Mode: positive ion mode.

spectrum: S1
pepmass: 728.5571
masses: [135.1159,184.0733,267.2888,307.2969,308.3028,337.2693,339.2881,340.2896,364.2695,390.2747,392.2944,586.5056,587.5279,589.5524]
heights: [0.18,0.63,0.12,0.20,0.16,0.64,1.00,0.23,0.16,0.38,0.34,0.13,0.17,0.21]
ann: ["C10H15+","C5H15NO4P+",null,"C21H39O+",null,null,"C21H39O3+",null,null,"C20H41NO4P+","C27H38NO+",null,null,"C39H73O3+ loss of C2H6NO4P"]
Tentative composition C41H79NO7P+. Class: Glycerophospholipids. Retention 833 s.

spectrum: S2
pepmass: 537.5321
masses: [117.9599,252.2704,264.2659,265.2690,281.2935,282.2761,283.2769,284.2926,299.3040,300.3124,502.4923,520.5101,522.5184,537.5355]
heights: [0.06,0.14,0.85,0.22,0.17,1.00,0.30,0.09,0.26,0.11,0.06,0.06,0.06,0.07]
Ion formula C34H69N2O2+; adduct and structure open. A better scan would help confirm this. Some main peaks are unassigned, so the spectrum may be mixed. Retention 838 s.

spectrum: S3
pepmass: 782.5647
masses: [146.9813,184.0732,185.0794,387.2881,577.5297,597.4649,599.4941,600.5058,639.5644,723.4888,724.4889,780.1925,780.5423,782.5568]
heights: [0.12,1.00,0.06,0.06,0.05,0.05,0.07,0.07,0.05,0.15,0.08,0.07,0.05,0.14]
ann: [null,"C5H15NO4P+",null,"C25H39O3+",null,"C35H66O5P+ loss of C9H15NO3",null,"C35H71NO4P+ loss of C9H10O4",null,"C41H72O8P+ loss of C3H9N","C40H71NO8P+ loss of C4H10",null,null,null]
Probably PC 36:4, C44H80NO8P, as [M+H]+. Retention 839 s.

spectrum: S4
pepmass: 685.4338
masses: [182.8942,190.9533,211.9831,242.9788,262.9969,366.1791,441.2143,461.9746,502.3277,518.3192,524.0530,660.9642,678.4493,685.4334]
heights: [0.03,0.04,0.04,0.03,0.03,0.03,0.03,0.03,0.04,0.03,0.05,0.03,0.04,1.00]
Ion formula C42H63NaO4P+; adduct and structure open. This ion alone may not settle the call. Retention 887 s.

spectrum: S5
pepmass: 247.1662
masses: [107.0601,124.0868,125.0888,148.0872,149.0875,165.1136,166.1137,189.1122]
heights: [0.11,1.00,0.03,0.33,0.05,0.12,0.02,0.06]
ann: ["C6H7N2+ loss of C6H12N4","C6H10N3+ loss of C6H9N3",null,"C8H10N3+ loss of C4H9N3",null,"C8H13N4+ loss of C4H6N2",null,"C10H13N4+ loss of C2H6N2"]
Tentative composition C12H19N6+. Retention 977 s.

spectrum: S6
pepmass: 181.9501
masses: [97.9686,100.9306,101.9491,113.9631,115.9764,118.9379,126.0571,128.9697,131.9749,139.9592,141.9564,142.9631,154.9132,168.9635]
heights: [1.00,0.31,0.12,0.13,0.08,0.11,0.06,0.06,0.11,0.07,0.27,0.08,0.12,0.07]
Likely inorganic or metal-containing ion. Retention 1015 s.

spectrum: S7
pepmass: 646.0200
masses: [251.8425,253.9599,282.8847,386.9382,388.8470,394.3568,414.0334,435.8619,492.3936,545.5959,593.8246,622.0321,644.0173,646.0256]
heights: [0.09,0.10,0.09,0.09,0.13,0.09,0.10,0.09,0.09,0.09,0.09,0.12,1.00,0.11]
Likely inorganic or metal-containing ion. Retention 1021 s.

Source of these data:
Species: Mus musculus
MS platform: maXis
Preparation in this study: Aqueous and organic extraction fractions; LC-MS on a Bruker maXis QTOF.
Extract: aqueous
Study: Mouse dataset
MassIVE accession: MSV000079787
